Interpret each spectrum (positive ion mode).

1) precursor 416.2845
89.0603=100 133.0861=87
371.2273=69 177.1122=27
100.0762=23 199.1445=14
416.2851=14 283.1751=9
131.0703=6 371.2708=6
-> Ion formula probably C18H42NO9+. Likely class: Organooxygen compounds. Retention 201 s.
Peak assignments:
- 89.0603 C4H9O2+
- 131.0703 C6H11O3+
- 133.0861 C6H13O3+
- 177.1122 C8H17O4+
- 283.1751 C12H27O7+
- 416.2851 C18H42NO9+ (precursor)

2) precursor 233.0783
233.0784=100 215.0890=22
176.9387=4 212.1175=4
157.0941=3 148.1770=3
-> Ion formula probably C11H14NaO4+. Retention 287 s.

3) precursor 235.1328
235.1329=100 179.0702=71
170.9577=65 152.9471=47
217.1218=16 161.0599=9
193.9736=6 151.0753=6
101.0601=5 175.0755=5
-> Ion formula probably C14H19O3+. This spectrum alone may not be enough to confirm it. Retention 467 s.

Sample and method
Instrument: Q Exactive
This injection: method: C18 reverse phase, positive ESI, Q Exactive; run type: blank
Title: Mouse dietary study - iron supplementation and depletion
